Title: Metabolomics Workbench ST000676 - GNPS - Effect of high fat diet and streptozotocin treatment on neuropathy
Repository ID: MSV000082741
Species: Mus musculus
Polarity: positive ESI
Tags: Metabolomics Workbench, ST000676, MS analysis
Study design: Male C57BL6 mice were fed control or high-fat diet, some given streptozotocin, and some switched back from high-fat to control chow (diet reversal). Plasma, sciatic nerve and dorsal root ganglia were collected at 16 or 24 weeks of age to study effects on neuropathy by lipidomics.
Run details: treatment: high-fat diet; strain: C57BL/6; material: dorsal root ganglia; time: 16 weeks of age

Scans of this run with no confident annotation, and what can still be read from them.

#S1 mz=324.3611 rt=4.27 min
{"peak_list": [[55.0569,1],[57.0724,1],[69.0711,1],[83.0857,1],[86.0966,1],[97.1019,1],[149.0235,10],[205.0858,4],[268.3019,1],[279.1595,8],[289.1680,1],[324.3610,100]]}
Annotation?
Ion formula probably C22H46N+. The call may need more than this one scan.

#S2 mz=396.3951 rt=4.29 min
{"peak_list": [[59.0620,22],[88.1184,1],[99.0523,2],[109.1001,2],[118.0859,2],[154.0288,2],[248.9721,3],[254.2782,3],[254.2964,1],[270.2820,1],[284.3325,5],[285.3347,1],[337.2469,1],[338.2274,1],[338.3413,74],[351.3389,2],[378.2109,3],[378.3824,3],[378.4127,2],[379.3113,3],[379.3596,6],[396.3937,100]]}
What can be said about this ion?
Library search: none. Formula candidates: C24H50N3O+, score 0.22.

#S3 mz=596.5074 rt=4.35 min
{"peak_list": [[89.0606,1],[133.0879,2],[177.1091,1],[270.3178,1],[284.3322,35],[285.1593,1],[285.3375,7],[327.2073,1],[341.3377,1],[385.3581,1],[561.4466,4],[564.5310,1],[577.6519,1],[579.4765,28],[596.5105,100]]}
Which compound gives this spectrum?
Ion formula probably C32H70NO8+. A better scan would help confirm this.

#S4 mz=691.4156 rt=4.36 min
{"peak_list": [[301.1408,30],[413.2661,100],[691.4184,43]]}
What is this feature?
Ion formula probably C40H60NaO8+. A better scan would help confirm this.

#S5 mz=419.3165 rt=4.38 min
{"peak_list": [[57.0732,4],[71.0870,11],[85.1024,8],[121.0268,1],[127.1494,12],[149.0226,59,"C8H5O3+"],[167.0324,6,"C8H7O4+"],[229.9702,1],[268.2969,1],[270.3127,4],[275.1637,15,"C17H23O3+ loss of C9H20O"],[285.1355,1],[293.1727,18,"C17H25O4+ loss of C9H18"],[298.8886,1],[361.3138,1],[378.1367,1],[378.2629,2],[383.3253,2],[384.3297,2],[419.3173,100,"C26H43O4+ (precursor)"]]}
Best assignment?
C26H43O4+; most likely C26H42O4 as [M+H]+. No structure assigned. A better scan would help confirm this.
Candidates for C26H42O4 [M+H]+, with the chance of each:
- 0.12 Diisononyl phthalate, CC(C)CCCCCCOC(=O)c1ccccc1C(=O)OCCCCCCC(C)C
- 0.11 2-(15-methylheptadecoxycarbonyl)benzoic acid, CCC(C)CCCCCCCCCCCCCCOC(=O)c1ccccc1C(=O)O
- 0.08 2-(16-methylheptadecoxycarbonyl)benzoic acid, CC(C)CCCCCCCCCCCCCCCOC(=O)c1ccccc1C(=O)O
- 0.06 bis(4,5-dimethylheptyl) benzene-1,2-dicarboxylate, CCC(C)C(C)CCCOC(=O)c1ccccc1C(=O)OCCCC(C)C(C)CC
- 0.04 CCCCCCCCCCCCOC(=O)c1ccccc1C(=O)OC(C)C(C)(C)C
- 0.59 other

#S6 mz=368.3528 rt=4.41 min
{"peak_list": [[55.0561,1],[84.0830,4],[88.1112,9,"C5H14N+"],[89.1152,3],[98.0576,2],[112.0743,5,"C6H10NO+"],[112.1139,1],[199.9643,4],[264.9413,2],[294.2791,4,"C19H36NO+ loss of C4H10O"],[308.3236,2],[308.3419,2],[310.3523,4],[312.3274,6,"C20H42NO+ loss of C3H4O"],[312.3569,1],[324.3350,2],[333.2780,2],[350.3428,57,"C23H44NO+ loss of H2O"],[350.3765,33],[351.2410,2],[351.3223,4],[368.3545,100,"C23H46NO2+ (precursor)"]]}
Which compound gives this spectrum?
C23H46NO2+; most likely C23H45NO2 as [M+H]+. No structure assigned.
Candidates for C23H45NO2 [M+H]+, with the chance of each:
- 0.06 CCCCCCC(O)CCCCCCCCCCC(=O)N1CCCCC1 (in silico)
- 0.03 CCCCCCCCCCCCCCCC(O)CC(=O)N1CCCCC1 (in silico)
- 0.91 other

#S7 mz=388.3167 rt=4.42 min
{"peak_list": [[55.0607,1],[57.0729,2],[71.0866,2],[83.0487,1],[101.0596,8,"C5H9O2+"],[111.0439,14,"C6H7O2+"],[129.0537,45],[133.0830,2],[147.0648,14],[241.1781,11],[259.1895,20],[339.3159,2],[370.1161,1],[371.2253,9],[371.3166,100],[371.3696,1],[388.3201,89,"C23H43NNaO2+ (precursor)"]]}
Identity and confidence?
Ion formula probably C23H43NNaO2+. Another ion of the same compound would help confirm this.

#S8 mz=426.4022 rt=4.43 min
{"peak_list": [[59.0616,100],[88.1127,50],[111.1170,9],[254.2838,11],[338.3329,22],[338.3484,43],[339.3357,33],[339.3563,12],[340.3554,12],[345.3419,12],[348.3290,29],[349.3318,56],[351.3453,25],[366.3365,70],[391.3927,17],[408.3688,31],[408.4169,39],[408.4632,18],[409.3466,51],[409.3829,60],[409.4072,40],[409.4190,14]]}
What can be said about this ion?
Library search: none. No formula scored well. By mass alone: 111.1170 C8H15+, 88.1127 C5H14N+.

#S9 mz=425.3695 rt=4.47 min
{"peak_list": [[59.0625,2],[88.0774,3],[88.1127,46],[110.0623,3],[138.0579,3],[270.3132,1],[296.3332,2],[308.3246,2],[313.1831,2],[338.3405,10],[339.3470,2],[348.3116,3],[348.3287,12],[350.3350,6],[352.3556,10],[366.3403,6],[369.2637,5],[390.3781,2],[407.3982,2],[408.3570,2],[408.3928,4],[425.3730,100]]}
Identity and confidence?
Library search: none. No formula scored well. Losses from the precursor: C2H5NO2 to 350.3350. By mass alone: 88.1127 C5H14N+.

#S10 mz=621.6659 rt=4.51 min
{"peak_list": [[270.3149,12,"C18H40N+"],[284.3303,100,"C19H42N+"],[298.3475,1],[324.3346,1],[338.3314,2],[352.3550,6,"C23H46NO+"],[526.2092,2],[621.6732,12]]}
Identity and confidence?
Ion formula probably C41H85N2O+.

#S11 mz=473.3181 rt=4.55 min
{"peak_list": [[249.0678,18],[305.1310,35,"C17H22O3P+ loss of C12H24"],[361.1936,100,"C21H30O3P+ loss of C8H16"],[417.2563,66,"C25H38O3P+ loss of C4H8"],[473.3183,97,"C29H46O3P+ (precursor)"]]}
Identity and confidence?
Ion formula probably C29H46O3P+. Likely class: Benzene and substituted derivatives.
Candidates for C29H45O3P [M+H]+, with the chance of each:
- 0.30 CC(C)(C)c1ccc(OP(C)(=O)Oc2ccc(C(C)(C)C)cc2C(C)(C)C)c(C(C)(C)C)c1
- 0.11 bis(2,4-ditert-butylphenyl) methyl phosphite, COP(Oc1ccc(C(C)(C)C)cc1C(C)(C)C)Oc1ccc(C(C)(C)C)cc1C(C)(C)C
- 0.04 Cc1cc(C(C)(C)C)c(OP(O)Oc2ccc(C(C)(C)C)cc2C(C)(C)C)c(C(C)(C)C)c1
- 0.03 Cc1cc(C(C)(C)C)cc(C(C)(C)C)c1OP(O)Oc1ccc(C(C)(C)C)cc1C(C)(C)C
- 0.52 other

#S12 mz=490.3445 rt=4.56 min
{"peak_list": [[249.0669,8,"C13H14O3P+"],[305.1305,18,"C17H22O3P+ loss of C12H27N"],[361.1931,61,"C21H30O3P+ loss of C8H19N"],[417.2563,54,"C25H38O3P+ loss of C4H11N"],[471.8109,1],[473.3175,100,"C29H46O3P+ loss of NH3"],[490.3439,14,"C29H49NO3P+ (precursor)"]]}
Best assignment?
Ion formula probably C29H49NO3P+. Likely class: Benzene and substituted derivatives.
Candidates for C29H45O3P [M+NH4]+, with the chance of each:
- 0.30 bis(2,4-ditert-butylphenyl) methyl phosphite, COP(Oc1ccc(C(C)(C)C)cc1C(C)(C)C)Oc1ccc(C(C)(C)C)cc1C(C)(C)C
- 0.11 CC(C)(C)c1ccc(OP(C)(=O)Oc2ccc(C(C)(C)C)cc2C(C)(C)C)c(C(C)(C)C)c1
- 0.59 other

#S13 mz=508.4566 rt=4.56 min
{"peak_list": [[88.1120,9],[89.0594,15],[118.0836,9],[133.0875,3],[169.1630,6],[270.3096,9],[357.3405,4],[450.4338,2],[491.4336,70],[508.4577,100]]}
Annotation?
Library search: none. Formula candidates: C32H59N3Na+, score 0.74. If right, neutral C32H59N3, [M+Na]+. Assuming C32H59N3Na+: fragments: 491.4336 C32H56N2Na+, 88.1120 C5H14N+.

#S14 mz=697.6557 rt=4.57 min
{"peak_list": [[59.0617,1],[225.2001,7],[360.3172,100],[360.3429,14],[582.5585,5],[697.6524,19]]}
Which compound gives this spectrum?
Ion formula probably C44H86N2NaO2+. Another ion of the same compound would help confirm this. Much of the strong signal is not assigned to this ion.

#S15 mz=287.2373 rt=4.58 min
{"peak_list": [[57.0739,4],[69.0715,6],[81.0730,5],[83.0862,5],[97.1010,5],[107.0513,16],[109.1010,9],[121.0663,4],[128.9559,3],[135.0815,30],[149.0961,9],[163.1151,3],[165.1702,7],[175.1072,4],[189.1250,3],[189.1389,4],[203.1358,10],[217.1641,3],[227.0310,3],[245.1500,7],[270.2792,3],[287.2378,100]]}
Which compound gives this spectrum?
Composition C20H31O+; not identified further. A better scan would help confirm this.

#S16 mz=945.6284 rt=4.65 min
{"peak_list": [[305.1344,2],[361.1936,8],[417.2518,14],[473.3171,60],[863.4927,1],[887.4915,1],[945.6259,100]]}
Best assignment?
Ion formula probably C58H91O6P2+.

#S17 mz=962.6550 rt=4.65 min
{"peak_list": [[361.1937,6],[417.2520,12],[473.3158,100],[490.3414,19],[945.6240,34,"C58H91O6P2+ loss of NH3"],[962.6504,49,"C58H94NO6P2+ (precursor)"]]}
What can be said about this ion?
Ion formula probably C58H94NO6P2+. Another ion of the same compound would help confirm this.

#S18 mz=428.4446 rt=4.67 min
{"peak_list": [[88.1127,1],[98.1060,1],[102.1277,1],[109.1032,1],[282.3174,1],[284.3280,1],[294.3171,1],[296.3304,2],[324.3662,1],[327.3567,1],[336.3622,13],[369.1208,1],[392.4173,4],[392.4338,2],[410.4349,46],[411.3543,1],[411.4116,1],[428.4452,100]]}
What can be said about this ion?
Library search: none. Formula candidates: C27H58NO2+, score 0.86. If right, neutral C27H57NO2, [M+H]+. Losses from the precursor: H2O to 410.4349.

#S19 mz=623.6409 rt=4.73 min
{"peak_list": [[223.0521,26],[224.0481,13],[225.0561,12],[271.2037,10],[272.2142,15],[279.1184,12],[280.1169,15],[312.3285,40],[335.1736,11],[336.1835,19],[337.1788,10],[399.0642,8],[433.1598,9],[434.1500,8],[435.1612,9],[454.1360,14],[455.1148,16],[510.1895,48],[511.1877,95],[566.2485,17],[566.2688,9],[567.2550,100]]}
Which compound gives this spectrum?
Ion formula probably C40H83N2O2+. A better scan would help confirm this.

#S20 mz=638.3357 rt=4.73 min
{"peak_list": [[215.1429,1],[223.0526,4],[271.2062,3],[279.1160,4],[335.1770,6],[397.0617,1],[453.1241,7,"C21H27O7P2+ loss of C12H27N"],[509.1865,25,"C25H35O7P2+ loss of C8H19N"],[565.2496,20,"C29H43O7P2+ loss of C4H11N"],[621.3116,100,"C33H51O7P2+ loss of NH3"],[638.3373,22,"C33H54NO7P2+ (precursor)"]]}
What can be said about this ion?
Ion formula probably C33H54NO7P2+.
Candidates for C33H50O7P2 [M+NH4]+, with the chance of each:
- 0.39 CC(C)(C)c1ccc(OP2OCC3(CO2)COP(=O)(Oc2ccc(C(C)(C)C)cc2C(C)(C)C)OC3)c(C(C)(C)C)c1
- 0.61 other

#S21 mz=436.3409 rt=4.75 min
{"peak_list": [[57.0717,3],[71.0862,8,"C5H11+"],[85.1023,4],[88.1115,1],[124.1191,1],[127.1463,7],[127.1606,2],[149.0231,48,"C8H5O3+"],[150.1151,2],[167.0305,4],[217.0489,3],[261.0409,2],[275.1640,13],[293.1796,4],[377.1292,10],[391.2701,7],[391.2834,19,"C24H39O4+ loss of C2H7N"],[395.0972,4],[419.2776,3],[419.3167,100,"C26H43O4+ loss of NH3"],[419.3875,6],[436.3420,63,"C26H46NO4+ (precursor)"]]}
Best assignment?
[M+NH4]+ of C26H42O4; probably Diisononyl phthalate, CC(C)CCCCCCOC(=O)c1ccccc1C(=O)OCCCCCCC(C)C or a near isomer. Likely class: Benzene and substituted derivatives.
Candidates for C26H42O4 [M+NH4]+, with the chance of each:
- 0.75 Diisononyl phthalate, CC(C)CCCCCCOC(=O)c1ccccc1C(=O)OCCCCCCC(C)C
- 0.06 Bis(3,5,5-trimethylhexyl) phthalate, CC(CCOC(=O)c1ccccc1C(=O)OCCC(C)CC(C)(C)C)CC(C)(C)C
- 0.03 Dinonyl phthalate, CCCCCCCCCOC(=O)c1ccccc1C(=O)OCCCCCCCCC
- 0.16 other

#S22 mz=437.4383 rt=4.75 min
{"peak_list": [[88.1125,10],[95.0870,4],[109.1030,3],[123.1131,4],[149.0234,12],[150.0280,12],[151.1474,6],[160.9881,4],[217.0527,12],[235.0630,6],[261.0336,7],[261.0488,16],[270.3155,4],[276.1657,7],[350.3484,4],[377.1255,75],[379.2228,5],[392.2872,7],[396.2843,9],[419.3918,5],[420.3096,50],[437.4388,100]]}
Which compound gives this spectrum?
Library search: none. No formula scored well. By mass alone: 151.1474 C11H19+, 88.1125 C5H14N+.
